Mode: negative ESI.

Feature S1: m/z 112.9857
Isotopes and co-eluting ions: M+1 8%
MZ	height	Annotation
41.0033	21
68.9958	100	CF3- loss of CO2
84.9932	7
85.0295	11
112.9858	7	precursor
112.9880	8
Likely Trifluoroacetic acid, O=C(O)C(F)(F)F (C2HF3O2, [M-H]-). Estimated probability 0.80. Retention time: 3.1 min. CE 77.
Structure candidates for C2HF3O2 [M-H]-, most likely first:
Trifluoroacetic acid, O=C(O)C(F)(F)F: 0.80
none of these: 0.20

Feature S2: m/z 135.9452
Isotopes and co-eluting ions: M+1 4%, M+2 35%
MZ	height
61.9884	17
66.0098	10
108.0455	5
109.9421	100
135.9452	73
Likely inorganic or metal-containing ion. Estimated probability 0.80. Retention time: 3.1 min. CE 77.

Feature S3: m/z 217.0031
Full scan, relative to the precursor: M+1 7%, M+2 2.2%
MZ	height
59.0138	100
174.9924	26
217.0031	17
Formula candidates: C4H11O6P2- (53% of fragment height). Precursor loses C2H2O to 174.9924. Small ions: 59.0138 C2H3O2-. Retention time: 3.1 min. CE 77.

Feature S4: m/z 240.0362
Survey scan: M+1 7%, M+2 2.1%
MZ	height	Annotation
59.0139	36	C2H3O2- loss of C4H7NO7
61.9884	100
110.0362	5
159.0347	7
Best ion formula, uncertain: C6H10NO9-. Estimated probability 0.51. Retention time: 3.1 min. CE 77.

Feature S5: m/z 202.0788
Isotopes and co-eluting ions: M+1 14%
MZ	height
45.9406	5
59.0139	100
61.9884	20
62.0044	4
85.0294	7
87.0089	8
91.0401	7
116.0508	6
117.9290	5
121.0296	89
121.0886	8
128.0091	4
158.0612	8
Not annotated. Retention time: 3.1 min. CE 77.

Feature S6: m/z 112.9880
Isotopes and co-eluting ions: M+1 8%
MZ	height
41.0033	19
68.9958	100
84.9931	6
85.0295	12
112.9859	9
Ion C4HO4-, likely [M-H]- of C4H2O4; structure open. Retention time: 3.1 min. CE 77.

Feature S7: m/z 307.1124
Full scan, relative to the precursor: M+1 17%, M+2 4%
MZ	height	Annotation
61.9883	7
82.0172	7
83.0252	5	C3H3N2O-
98.0247	49	C4H4NO2-
115.0513	9	C4H7N2O2- loss of C11H12OS
134.0613	11	C8H8NO- loss of C7H11NO2S
137.0721	14	C7H9N2O- loss of C8H10O2S
189.1038	5	C11H13N2O- loss of C4H6O2S
229.1347	100	C14H17N2O- loss of CH2O2S
233.0931	19	C12H13N2O3- loss of C3H6S
Likely benzylpenilloic acid, CC1(C)SC(CNC(=O)Cc2ccccc2)NC1C(=O)O (C15H20N2O3S, [M-H]-). Estimated probability 0.78. Retention time: 3.1 min. CE 77.
Structure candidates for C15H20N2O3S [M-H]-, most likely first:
benzylpenilloic acid, CC1(C)SC(CNC(=O)Cc2ccccc2)NC1C(=O)O: 0.78
none of these: 0.22

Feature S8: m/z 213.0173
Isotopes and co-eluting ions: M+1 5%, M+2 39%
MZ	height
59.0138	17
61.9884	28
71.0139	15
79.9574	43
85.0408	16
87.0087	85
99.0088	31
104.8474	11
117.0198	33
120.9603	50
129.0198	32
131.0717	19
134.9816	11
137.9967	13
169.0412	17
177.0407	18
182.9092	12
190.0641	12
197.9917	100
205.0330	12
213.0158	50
Best ion formula, uncertain: C6H10ClO6-. Retention time: 3.1 min. CE 77.

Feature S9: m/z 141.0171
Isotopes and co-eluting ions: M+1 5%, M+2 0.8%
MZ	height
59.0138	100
Probably not a sample metabolite as such: salt cluster ion, C4H6O4Na-. Estimated probability 0.97. Retention time: 3.1 min. CE 77.

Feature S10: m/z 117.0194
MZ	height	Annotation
41.0033	13	C2HO- loss of C2H4O3
43.0190	9	C2H3O- loss of C2H2O3
44.9982	32	CHO2- loss of C3H4O2
59.0139	61	C2H3O2- loss of C2H2O2
71.0139	83	C3H3O2- loss of CH2O2
71.0503	18
75.0089	4	C2H3O3- loss of C2H2O
87.0088	29	C3H3O3- loss of CH2O
89.0244	11	C3H5O3- loss of CO
99.0088	7	C4H3O3- loss of H2O
99.9258	100
100.9260	5
117.0194	22	precursor
The ion is C4H5O4-. Estimated probability 0.99. The spectrum may be mixed. Retention time: 3.1 min. CE 77.

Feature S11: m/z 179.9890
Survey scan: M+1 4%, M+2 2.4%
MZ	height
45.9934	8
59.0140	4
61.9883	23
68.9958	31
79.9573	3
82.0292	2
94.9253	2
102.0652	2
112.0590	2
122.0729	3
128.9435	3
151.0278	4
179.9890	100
No annotation. Retention time: 3.1 min. CE 77.

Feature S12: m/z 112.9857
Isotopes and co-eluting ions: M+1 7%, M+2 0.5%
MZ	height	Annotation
41.0033	19
68.9958	100	CF3- loss of CO2
84.9931	5
85.0295	11
112.9858	10	precursor
Likely Trifluoroacetic acid, O=C(O)C(F)(F)F (C2HF3O2, [M-H]-). Class: Carboxylic acids and derivatives. Estimated probability 0.80. Retention time: 3.2 min. CE 77.
Structure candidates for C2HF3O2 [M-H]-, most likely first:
Trifluoroacetic acid, O=C(O)C(F)(F)F: 0.80
none of these: 0.20

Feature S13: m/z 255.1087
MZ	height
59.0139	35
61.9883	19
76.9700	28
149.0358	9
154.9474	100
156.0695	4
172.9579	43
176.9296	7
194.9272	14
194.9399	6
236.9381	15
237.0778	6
Best ion formula, uncertain: C9H19O8-. A better scan would help confirm this. The spectrum may be mixed. Retention time: 3.2 min. CE 77.

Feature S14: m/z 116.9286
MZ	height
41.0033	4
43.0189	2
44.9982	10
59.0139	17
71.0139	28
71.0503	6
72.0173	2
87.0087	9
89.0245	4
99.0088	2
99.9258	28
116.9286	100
No annotation. The spectrum may be mixed. Retention time: 3.2 min. CE 77.

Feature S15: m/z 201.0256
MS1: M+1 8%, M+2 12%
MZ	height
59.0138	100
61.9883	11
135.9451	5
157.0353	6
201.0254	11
Formula candidates: C5H13O4S2- (50% of fragment height). Retention time: 3.2 min. CE 77.

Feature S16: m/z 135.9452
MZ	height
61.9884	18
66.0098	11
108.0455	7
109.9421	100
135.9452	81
Likely inorganic or metal-containing ion. Estimated probability 0.80. Retention time: 3.2 min. CE 77.

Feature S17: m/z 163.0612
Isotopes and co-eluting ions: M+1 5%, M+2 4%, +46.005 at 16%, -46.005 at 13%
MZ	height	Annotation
44.9982	5	CHO2- loss of C5H10O3
45.9934	3
55.0189	5	C3H3O- loss of C3H8O4
57.0347	11	C3H5O- loss of C3H6O4
59.0139	31	C2H3O2- loss of C4H8O3
61.9884	81
68.0255	4
71.0138	12	C3H3O2- loss of C3H8O3
85.0295	49	C4H5O2- loss of C2H6O3
89.0244	4	C3H5O3- loss of C3H6O2
101.0245	10	C4H5O3- loss of C2H6O2
113.0244	3	C5H5O3- loss of CH6O2
118.9927	18
119.0251	5
119.0504	5
134.0235	4
163.0612	100	precursor
The ion is C6H11O5-. Estimated probability 1.00. Retention time: 3.2 min. CE 77.

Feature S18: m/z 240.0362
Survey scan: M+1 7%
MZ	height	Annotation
59.0139	43	C2H3O2- loss of C4H7NO7
61.9884	100
110.0361	5
159.0351	7
Best ion formula, uncertain: C6H10NO9-. Estimated probability 0.51. Retention time: 3.2 min. CE 77.

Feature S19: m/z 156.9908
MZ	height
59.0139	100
Precursor loses H3PO4 to 59.0139. Small ions: 59.0139 C2H3O2-. The spectrum may be mixed. Retention time: 3.2 min. CE 77.

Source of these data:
Organism: Mus musculus
Acquired on: Thermo orbitrap exploris 240
Sample metadata: genotype: MBC knockout; time: 6 h; material: differentiated brown adipocytes; treatment: 13C-labelled BCAA (Leu, Ile, Val) tracer; chromatography: HILIC; ACQUITY UPLC BEH Amide (100 × 2.1mm, 1.7um); Cell
Study: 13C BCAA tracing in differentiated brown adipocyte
